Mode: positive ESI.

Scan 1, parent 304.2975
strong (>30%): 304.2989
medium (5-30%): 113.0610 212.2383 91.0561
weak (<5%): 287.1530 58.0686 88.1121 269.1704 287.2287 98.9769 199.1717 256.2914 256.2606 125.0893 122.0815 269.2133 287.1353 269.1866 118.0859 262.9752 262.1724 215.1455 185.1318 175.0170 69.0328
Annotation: The ion is C21H38N+. A better scan would help confirm this. It comes off at 1.0 min.

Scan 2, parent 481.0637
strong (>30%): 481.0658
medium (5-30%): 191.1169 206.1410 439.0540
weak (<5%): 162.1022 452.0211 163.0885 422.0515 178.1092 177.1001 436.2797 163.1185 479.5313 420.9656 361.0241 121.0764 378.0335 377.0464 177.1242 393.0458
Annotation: Tentatively CCN(CC)c1ccc(N=Nc2c(Br)cc([N+](=O)[O-])cc2[N+](=O)[O-])c(NC(C)=O)c1 (C18H19BrN6O5, [M+H]+). The selected precursor is its M+2 isotope peak. Confidence 0.61. It comes off at 1.3 min.

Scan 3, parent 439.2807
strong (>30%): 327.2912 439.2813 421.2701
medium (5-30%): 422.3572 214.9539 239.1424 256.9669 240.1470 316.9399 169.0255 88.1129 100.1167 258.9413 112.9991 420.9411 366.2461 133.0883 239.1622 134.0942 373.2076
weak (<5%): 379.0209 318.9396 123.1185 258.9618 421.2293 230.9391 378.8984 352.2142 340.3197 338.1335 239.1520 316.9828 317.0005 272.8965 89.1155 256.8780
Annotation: Ion formula probably C21H44O7P+. A better scan would help confirm this. Confidence 0.68. It comes off at 1.5 min.
Peak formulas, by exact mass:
- m/z 112.9991 CH6O4P+
- m/z 169.0255 C4H10O5P+
- m/z 327.2912 C20H39O3+
- m/z 421.2701 C21H42O6P+ (loss of H2O)
- m/z 439.2813 precursor
Ranked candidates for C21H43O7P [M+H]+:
- CCCCCCCCCCCCCCCCC(=O)OCC(O)COP(=O)(O)OC (in silico) 0.11
- not listed 0.89

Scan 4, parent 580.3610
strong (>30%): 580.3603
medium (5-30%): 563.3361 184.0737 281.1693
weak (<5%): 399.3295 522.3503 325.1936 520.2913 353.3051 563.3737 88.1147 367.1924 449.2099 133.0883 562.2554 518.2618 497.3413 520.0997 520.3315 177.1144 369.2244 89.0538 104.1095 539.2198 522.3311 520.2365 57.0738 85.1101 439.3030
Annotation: Tentatively the lipid PC 20:1;O (C28H54NO9P, [M+H]+). Another ion of the same compound would help confirm this. Confidence 0.68. It comes off at 1.6 min.
Peak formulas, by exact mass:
- m/z 184.0737 C5H15NO4P+
- m/z 353.3051 C22H41O3+
- m/z 563.3361 C28H52O9P+ (loss of NH3)
- m/z 580.3603 precursor

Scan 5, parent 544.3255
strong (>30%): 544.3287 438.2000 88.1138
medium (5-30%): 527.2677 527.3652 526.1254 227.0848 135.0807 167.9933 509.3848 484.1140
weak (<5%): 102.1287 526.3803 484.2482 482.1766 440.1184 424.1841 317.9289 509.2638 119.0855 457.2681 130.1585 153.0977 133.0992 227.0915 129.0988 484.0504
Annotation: Small ions: 130.1585 C8H20N+, 119.0855 C9H11+, 102.1287 C6H16N+. It comes off at 0.8 min.

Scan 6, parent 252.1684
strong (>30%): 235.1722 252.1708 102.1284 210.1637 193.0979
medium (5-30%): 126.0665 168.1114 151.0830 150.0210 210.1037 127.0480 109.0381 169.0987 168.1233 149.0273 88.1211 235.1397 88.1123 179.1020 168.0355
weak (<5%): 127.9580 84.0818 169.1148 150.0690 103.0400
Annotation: Small ions: 102.1284 C6H16N+, 88.1123 C5H14N+. It comes off at 1.2 min.

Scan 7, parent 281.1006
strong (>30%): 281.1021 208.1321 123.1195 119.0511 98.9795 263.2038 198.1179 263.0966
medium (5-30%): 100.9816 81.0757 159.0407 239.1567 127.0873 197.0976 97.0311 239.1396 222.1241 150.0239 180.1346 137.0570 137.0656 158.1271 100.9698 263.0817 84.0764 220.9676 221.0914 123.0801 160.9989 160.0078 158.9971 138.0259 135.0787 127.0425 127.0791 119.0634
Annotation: Small ions: 127.0873 C6H11N2O+. It comes off at 0.5 min.

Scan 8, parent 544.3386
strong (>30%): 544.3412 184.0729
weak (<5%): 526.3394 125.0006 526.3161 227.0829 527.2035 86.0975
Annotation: Tentatively the lipid LPC 20:4 (C28H50NO7P, [M+H]+). Confidence 0.52. It comes off at 1.3 min.
Peak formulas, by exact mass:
- m/z 125.0006 C2H6O4P+
- m/z 184.0729 C5H15NO4P+
- m/z 544.3412 precursor

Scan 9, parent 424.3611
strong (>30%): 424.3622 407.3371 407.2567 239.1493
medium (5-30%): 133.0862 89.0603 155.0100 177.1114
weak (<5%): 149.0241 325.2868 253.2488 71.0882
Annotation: Likely Laureth-5, CCCCCCCCCCCCOCCOCCOCCOCCOCCO or a close isomer (C22H46O6, [M+NH4]+). Confidence 0.77. It comes off at 1.7 min.
Peak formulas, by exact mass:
- m/z 239.1493 C10H23O6+
- m/z 407.3371 C22H47O6+ (loss of NH3)
- m/z 424.3622 precursor
Ranked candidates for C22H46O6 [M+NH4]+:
- Laureth-5, CCCCCCCCCCCCOCCOCCOCCOCCOCCO 0.77
- CCCCCCCC(C)CCCOCCOCCOCCOCCOCCO 0.04
- CCCCCCCCCC(C)COCCOCCOCCOCCOCCO 0.04
- CCCCCCCCC(C)CCOCCOCCOCCOCCOCCO 0.03
- not listed 0.12

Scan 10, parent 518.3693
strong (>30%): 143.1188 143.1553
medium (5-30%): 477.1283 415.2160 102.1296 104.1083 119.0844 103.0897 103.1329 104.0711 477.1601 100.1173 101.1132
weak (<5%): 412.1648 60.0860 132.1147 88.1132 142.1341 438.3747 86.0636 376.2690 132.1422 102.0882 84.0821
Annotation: Small ions: 143.1553 C8H19N2+, 143.1188 C7H15N2O+, 104.0711 C4H10NO2+. It comes off at 0.6 min.

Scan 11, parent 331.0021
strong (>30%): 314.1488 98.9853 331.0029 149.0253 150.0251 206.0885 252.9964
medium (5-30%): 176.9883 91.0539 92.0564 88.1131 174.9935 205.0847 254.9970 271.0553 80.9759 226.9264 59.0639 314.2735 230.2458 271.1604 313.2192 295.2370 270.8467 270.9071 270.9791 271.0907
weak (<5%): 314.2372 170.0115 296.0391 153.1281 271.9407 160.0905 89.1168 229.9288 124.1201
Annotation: Small ions: 91.0539 C7H7+, 88.1131 C5H14N+. It comes off at 1.5 min.

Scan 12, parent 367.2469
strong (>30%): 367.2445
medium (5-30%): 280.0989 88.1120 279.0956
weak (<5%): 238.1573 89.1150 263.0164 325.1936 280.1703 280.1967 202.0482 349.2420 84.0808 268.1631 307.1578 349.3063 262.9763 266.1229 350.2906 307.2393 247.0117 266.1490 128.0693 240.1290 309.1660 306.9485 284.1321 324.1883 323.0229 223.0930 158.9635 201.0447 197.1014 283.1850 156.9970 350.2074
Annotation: Small ions: 88.1120 C5H14N+, 84.0808 C5H10N+. It comes off at 1.8 min.

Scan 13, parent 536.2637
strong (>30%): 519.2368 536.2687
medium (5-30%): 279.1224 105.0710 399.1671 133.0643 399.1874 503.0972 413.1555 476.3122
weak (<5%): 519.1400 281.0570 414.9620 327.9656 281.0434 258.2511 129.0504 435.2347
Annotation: Candidate ion formulas, none certain: C29H37F3NO5+, score 0.15. Precursor loses NH3 to 519.2368. Small ions: 105.0710 C8H9+. It comes off at 1.1 min.

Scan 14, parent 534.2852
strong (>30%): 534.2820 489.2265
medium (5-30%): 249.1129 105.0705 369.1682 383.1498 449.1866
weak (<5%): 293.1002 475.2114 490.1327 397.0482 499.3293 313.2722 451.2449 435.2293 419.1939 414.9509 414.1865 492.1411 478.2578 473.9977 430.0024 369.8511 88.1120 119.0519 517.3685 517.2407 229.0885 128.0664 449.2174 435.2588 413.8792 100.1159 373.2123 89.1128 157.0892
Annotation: Candidate ion formulas, none certain: C32H40NO6+, score 0.16. Precursor loses C2H7N to 489.2265, C3H9N to 475.2114. Small ions: 105.0705 C8H9+. It comes off at 1.5 min.

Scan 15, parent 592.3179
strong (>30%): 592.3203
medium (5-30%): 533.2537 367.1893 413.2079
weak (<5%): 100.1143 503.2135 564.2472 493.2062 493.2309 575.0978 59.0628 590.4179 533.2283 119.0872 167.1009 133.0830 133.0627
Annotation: Tentatively the lipid LPC 22:6 (C30H50NO7P, [M+Na]+). The selected precursor is its M+2 isotope peak. Confidence 0.56. It comes off at 1.2 min.

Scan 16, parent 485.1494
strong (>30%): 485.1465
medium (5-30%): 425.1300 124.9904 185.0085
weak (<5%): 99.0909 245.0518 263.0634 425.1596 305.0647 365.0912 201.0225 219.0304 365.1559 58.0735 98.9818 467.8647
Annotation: Precursor loses C2H4O2 to 425.1300. Small ions: 99.0909 C5H11N2+. It comes off at 0.5 min.

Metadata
Run type: pooled QC
Title: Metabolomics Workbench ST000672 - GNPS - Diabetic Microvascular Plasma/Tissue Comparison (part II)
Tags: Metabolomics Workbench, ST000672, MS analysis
